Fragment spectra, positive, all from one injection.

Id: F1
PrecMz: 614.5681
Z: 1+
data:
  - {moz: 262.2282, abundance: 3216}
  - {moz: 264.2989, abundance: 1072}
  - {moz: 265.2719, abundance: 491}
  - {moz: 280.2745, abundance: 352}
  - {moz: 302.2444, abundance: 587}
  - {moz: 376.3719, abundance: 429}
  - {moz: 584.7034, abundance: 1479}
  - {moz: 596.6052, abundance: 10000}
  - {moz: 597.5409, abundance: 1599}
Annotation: Best ion formula, uncertain: C37H76NO5+. A better scan would help confirm this. Eluted at 3652 s.

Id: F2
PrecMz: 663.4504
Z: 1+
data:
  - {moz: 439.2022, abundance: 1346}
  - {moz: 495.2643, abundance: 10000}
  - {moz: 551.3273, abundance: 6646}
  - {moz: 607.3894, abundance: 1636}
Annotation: Precursor loses C4H8 to 607.3894. Peaks explained: 607.3894 C38H56O4P+, 551.3273 C34H48O4P+, 495.2643 C30H40O4P+, 439.2022 C26H32O4P+. Likely Tris(2,4-di-tert-butylphenyl)phosphate, CC(C)(C)c1ccc(OP(=O)(Oc2ccc(C(C)(C)C)cc2C(C)(C)C)Oc2ccc(C(C)(C)C)cc2C(C)(C)C)c(C(C)(C)C)c1 (C42H63O4P, [M+H]+). Likely class: Organic phosphoric acids and derivatives. Estimated probability 0.80. Eluted at 3653 s.
Ranked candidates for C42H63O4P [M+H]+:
Tris(2,4-di-tert-butylphenyl)phosphate, CC(C)(C)c1ccc(OP(=O)(Oc2ccc(C(C)(C)C)cc2C(C)(C)C)Oc2ccc(C(C)(C)C)cc2C(C)(C)C)c(C(C)(C)C)c1 (0.80)
tris(3,5-ditert-butylphenyl) phosphate, CC(C)(C)c1cc(OP(=O)(Oc2cc(C(C)(C)C)cc(C(C)(C)C)c2)Oc2cc(C(C)(C)C)cc(C(C)(C)C)c2)cc(C(C)(C)C)c1 (0.04)
something else (0.16)

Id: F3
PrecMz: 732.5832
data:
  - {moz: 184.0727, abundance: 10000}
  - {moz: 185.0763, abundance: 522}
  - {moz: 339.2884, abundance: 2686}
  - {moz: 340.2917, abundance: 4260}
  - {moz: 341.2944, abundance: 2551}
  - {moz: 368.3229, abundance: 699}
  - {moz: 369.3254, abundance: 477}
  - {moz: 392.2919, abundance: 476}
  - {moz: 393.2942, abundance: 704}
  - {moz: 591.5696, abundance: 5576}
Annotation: Best ion formula, uncertain: C41H83NO7P+. Likely class: Glycerophospholipids. Estimated probability 0.81. Eluted at 3655 s.

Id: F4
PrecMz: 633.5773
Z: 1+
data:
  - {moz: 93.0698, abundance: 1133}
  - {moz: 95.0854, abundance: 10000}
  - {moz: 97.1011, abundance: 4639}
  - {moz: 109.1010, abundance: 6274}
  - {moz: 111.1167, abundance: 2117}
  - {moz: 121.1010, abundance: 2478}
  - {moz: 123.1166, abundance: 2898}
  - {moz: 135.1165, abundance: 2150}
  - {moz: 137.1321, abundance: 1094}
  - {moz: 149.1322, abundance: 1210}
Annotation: Best ion formula, uncertain: C41H77O4+. Estimated probability 0.81. Eluted at 3656 s.

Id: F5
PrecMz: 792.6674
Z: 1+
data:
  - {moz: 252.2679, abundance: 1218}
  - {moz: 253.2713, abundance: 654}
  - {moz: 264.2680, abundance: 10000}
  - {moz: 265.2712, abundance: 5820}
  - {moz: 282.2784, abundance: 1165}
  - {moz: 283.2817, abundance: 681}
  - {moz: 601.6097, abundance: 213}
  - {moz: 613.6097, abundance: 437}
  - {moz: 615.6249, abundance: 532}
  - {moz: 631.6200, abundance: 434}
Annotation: Tentatively the lipid HexCer 42:2;O2 (C48H91NO8, [M+H-H2O]+). Estimated probability 0.70. Eluted at 3660 s.

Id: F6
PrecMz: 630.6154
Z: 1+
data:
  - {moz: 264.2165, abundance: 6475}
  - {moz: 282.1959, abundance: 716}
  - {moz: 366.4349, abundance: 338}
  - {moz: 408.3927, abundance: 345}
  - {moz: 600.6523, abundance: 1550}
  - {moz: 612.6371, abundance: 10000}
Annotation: Composition C42H80NO2+; not identified further. A better scan would help confirm this. Some main peaks are unassigned, so the spectrum may be mixed. Eluted at 3661 s.

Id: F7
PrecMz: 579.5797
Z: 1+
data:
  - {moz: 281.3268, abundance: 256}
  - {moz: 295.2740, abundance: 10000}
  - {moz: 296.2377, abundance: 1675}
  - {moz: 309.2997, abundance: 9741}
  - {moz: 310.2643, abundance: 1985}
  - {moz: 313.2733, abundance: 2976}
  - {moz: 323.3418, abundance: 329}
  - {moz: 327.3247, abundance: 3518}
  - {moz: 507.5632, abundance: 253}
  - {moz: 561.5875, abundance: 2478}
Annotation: Composition C37H75N2O2+; not identified further. A better scan would help confirm this. Eluted at 3664 s.

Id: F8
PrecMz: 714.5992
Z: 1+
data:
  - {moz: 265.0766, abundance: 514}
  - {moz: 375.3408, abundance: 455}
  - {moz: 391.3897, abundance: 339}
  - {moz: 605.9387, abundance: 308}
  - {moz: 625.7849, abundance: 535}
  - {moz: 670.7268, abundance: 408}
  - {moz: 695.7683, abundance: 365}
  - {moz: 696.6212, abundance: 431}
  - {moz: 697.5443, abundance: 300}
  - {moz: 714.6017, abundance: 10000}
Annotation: Best ion formula, uncertain: C45H80NO5+. A better scan would help confirm this. Eluted at 3665 s.

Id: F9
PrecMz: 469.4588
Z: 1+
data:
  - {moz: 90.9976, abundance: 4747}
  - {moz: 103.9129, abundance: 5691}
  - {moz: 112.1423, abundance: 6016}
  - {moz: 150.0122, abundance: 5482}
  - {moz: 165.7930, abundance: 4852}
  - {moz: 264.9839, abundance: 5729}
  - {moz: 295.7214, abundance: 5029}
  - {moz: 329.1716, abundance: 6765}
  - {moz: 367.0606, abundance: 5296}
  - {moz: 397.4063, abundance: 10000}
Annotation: Best ion formula, uncertain: C30H61O3+. A better scan would help confirm this. Eluted at 3667 s.

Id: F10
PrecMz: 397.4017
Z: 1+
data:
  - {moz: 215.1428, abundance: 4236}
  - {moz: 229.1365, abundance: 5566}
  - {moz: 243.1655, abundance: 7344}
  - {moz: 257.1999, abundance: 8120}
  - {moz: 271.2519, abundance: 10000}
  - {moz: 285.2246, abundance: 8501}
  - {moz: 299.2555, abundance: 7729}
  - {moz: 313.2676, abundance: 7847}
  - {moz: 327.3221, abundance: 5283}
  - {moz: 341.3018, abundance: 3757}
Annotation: Best ion formula, uncertain: C26H53O2+. Some main peaks are unassigned, so the spectrum may be mixed. Eluted at 3668 s.

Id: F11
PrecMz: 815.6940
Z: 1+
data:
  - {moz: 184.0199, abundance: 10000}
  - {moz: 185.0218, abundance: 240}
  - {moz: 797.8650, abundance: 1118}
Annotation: Best ion formula, uncertain: C47H96N2O6P+. A better scan would help confirm this. Eluted at 3671 s.

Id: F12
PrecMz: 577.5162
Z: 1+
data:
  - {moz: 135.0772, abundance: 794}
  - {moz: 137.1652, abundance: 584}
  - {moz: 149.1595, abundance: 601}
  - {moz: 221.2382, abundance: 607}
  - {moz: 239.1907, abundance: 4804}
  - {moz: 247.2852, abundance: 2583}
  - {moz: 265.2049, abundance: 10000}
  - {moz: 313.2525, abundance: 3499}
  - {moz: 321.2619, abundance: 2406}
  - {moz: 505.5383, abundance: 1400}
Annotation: Composition C37H69O4+; not identified further. A better scan would help confirm this. Eluted at 3673 s.

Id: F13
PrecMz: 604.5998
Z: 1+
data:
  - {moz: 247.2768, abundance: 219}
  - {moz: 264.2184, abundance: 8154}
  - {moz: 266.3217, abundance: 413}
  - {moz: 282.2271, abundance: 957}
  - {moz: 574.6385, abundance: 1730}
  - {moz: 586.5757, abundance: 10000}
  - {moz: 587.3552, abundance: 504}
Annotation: Best ion formula, uncertain: C40H78NO2+. A better scan would help confirm this. Some main peaks are unassigned, so the spectrum may be mixed. Eluted at 3673 s.

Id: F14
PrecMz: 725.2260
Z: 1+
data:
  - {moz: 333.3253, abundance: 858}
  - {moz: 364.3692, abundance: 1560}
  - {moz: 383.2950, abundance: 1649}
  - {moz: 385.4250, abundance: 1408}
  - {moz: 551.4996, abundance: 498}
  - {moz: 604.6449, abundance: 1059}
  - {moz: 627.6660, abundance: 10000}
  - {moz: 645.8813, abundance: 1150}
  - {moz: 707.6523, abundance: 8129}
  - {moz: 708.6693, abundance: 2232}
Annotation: Best ion formula, uncertain: C33H41O18+. A better scan would help confirm this. Some main peaks are unassigned, so the spectrum may be mixed. Eluted at 3674 s.

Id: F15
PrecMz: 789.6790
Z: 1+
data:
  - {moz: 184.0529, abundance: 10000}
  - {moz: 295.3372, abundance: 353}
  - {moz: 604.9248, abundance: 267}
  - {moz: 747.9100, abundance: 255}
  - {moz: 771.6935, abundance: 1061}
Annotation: Best ion formula, uncertain: C45H94N2O6P+. A better scan would help confirm this. Eluted at 3677 s.

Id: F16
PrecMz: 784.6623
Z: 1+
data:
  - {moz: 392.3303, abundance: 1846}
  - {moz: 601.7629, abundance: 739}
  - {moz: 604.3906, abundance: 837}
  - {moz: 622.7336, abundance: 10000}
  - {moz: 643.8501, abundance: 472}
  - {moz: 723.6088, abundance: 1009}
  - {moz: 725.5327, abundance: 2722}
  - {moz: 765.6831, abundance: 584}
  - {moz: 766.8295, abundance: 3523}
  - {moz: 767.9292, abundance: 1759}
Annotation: Best ion formula, uncertain: C46H90NO8+. A better scan would help confirm this. Some main peaks are unassigned, so the spectrum may be mixed. Eluted at 3679 s.

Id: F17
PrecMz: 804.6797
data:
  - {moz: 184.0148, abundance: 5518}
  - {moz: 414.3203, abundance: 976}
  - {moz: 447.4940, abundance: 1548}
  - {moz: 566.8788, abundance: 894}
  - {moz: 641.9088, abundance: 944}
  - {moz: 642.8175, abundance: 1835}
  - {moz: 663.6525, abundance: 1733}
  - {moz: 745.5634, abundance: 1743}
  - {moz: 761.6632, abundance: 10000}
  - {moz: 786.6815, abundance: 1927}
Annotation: Best ion formula, uncertain: C46H95NO7P+. A better scan would help confirm this. Estimated probability 0.70. Eluted at 3679 s.

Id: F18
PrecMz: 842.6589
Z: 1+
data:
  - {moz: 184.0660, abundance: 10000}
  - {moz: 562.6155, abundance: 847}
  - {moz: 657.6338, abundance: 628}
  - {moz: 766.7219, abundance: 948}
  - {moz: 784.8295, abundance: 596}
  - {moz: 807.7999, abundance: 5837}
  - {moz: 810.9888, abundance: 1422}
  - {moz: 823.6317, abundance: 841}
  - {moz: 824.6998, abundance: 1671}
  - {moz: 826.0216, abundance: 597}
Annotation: Best ion formula, uncertain: C48H93NO8P+. A better scan would help confirm this. Eluted at 3684 s.

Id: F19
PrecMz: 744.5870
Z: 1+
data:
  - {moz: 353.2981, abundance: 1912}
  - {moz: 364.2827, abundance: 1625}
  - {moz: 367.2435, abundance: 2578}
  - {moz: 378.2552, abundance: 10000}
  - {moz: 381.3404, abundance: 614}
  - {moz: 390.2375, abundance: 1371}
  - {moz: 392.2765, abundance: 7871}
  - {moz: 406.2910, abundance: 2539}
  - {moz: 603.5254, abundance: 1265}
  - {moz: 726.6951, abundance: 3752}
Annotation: Best ion formula, uncertain: C42H83NO7P+. Eluted at 3684 s.

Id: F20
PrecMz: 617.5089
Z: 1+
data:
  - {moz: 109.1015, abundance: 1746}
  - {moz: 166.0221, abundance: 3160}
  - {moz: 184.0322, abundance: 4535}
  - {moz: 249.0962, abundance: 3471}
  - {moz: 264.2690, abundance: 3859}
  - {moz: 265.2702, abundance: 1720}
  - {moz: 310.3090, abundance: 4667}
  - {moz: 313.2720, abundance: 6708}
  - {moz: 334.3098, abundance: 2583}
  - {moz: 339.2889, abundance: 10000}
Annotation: Composition C37H70NaO5+; not identified further. A better scan would help confirm this. Eluted at 3684 s.

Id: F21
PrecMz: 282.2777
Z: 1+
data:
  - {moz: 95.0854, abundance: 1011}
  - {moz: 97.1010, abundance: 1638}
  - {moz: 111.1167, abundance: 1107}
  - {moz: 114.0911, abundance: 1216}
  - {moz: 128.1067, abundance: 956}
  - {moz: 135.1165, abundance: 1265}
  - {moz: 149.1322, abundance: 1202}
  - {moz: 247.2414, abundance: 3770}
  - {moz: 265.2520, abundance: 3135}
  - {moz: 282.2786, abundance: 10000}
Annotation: Precursor loses NH3 to 265.2520, H2O + NH3 to 247.2414. Fragment formulas: 265.2520 C18H33O+, 247.2414 C18H31+, 97.1010 C7H13+. Tentatively the lipid FA 18:1 amide (C18H35NO, [M+H]+). Estimated probability 0.53. Eluted at 3686 s.

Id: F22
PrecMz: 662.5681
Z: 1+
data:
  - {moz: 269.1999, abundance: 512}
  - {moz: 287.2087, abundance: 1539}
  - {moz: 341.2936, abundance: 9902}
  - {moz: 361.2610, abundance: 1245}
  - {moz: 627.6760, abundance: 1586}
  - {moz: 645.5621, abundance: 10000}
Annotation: Composition C41H76NO5+; not identified further. A better scan would help confirm this. Eluted at 3688 s.

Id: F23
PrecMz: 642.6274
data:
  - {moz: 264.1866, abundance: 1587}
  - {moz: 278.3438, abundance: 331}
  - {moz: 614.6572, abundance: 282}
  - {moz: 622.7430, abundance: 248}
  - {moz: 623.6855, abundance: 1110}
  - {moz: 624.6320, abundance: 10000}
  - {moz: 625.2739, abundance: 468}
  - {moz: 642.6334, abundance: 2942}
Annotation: Likely inorganic or metal-containing ion. Estimated probability 0.65. Eluted at 3690 s.

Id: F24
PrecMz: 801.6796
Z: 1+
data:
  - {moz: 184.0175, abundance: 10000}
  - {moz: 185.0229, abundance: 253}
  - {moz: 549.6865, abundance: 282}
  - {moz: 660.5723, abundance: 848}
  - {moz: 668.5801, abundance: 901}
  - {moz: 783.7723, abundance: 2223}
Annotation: Best ion formula, uncertain: C46H94N2O6P+. A better scan would help confirm this. Eluted at 3692 s.

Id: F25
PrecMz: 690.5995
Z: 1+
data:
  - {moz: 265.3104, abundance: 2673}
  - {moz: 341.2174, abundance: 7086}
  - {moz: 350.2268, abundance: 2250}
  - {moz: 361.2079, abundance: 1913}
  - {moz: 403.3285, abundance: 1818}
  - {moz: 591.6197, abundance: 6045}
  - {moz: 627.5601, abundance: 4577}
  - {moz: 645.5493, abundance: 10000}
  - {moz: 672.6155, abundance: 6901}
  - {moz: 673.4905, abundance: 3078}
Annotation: Best ion formula, uncertain: C43H80NO5+. A better scan would help confirm this. Eluted at 3692 s.

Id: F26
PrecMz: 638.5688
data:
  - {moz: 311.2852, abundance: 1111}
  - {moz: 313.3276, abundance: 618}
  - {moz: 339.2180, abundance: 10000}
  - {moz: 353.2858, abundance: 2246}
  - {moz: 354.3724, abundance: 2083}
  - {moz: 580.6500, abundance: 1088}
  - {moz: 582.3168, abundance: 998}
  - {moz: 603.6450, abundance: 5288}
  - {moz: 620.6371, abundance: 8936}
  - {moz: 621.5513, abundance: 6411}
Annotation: Best ion formula, uncertain: C39H76NO5+. Eluted at 3693 s.

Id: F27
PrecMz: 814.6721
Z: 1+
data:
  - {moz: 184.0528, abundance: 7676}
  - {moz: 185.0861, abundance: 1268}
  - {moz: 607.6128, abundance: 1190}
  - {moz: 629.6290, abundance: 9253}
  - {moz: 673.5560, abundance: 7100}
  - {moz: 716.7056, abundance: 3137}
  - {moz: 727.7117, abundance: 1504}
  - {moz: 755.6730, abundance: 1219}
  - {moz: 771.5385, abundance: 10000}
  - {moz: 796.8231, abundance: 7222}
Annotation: Best ion formula, uncertain: C47H92NO9+. This ion alone may not settle the call. Eluted at 3695 s.

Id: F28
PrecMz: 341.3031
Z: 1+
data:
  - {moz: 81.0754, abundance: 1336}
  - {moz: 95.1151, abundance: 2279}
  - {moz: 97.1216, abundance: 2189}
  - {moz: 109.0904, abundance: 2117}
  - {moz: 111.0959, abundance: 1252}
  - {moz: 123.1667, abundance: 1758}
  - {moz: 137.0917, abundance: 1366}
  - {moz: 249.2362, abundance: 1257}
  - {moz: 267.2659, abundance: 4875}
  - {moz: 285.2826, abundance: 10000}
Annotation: Best ion formula, uncertain: C21H41O3+. Eluted at 3697 s.

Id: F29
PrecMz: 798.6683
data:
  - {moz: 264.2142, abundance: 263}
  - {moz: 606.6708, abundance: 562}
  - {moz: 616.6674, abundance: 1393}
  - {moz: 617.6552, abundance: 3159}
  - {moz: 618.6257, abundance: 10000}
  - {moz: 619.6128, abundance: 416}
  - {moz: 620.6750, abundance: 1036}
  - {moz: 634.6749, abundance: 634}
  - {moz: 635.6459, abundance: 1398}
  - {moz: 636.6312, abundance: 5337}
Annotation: Best ion formula, uncertain: C47H90NO8+. The selected precursor is its M+2 isotope peak. Eluted at 3698 s.

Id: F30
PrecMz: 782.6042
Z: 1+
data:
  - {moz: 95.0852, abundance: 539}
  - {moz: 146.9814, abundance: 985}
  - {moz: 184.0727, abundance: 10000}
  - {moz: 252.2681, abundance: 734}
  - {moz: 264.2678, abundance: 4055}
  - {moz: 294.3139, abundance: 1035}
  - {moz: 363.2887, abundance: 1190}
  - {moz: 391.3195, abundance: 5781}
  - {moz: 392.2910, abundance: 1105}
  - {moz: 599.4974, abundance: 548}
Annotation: Best ion formula, uncertain: C45H85NO7P+. Estimated probability 0.77. Eluted at 3698 s.

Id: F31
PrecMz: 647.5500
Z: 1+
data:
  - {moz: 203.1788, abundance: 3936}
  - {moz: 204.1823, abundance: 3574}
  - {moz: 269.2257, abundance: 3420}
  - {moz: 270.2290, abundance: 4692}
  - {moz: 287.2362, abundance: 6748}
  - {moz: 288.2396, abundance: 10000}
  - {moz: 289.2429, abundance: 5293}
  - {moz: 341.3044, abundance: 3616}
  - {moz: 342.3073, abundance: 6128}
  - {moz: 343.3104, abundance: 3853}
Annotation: Not annotated. Eluted at 3699 s.

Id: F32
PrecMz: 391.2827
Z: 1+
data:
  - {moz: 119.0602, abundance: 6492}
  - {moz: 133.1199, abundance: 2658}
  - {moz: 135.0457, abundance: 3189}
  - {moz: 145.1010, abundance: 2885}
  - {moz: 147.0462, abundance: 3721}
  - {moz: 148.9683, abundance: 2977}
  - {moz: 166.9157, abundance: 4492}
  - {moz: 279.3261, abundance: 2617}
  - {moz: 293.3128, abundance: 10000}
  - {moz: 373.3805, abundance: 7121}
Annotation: Best ion formula, uncertain: C24H39O4+. A better scan would help confirm this. Eluted at 3701 s.

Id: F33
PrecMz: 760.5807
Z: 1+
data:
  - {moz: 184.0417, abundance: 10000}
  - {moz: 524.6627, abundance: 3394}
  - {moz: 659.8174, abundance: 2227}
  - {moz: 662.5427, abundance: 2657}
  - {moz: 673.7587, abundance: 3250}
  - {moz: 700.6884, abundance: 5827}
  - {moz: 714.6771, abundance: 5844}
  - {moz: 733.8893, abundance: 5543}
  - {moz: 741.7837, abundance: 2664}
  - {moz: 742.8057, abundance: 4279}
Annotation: Best ion formula, uncertain: C42H83NO8P+. Eluted at 3705 s.

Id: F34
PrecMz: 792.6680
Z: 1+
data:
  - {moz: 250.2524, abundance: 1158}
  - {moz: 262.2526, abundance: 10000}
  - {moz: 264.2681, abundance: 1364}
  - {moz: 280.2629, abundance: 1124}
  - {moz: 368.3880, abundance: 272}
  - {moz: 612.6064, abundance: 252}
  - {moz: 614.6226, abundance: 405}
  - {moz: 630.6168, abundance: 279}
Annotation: Tentatively the lipid HexCer 42:2;O2 (C48H91NO8, [M+H-H2O]+). Estimated probability 0.61. Eluted at 3708 s.

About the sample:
Organism: Mus musculus
Instrument: LTQ Orbitrap Velos
Preparation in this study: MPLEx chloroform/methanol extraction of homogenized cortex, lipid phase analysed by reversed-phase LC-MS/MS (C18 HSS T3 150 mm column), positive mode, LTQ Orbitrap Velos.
Sample metadata: strain: C57BL/6J; extract: MPLEx chloroform/methanol, lipid phase; time: 6 days; method: LC-MS/MS lipidomics, positive mode, C18 150 mm; treatment: wild-type West Nile virus; material: brain cortex
Study: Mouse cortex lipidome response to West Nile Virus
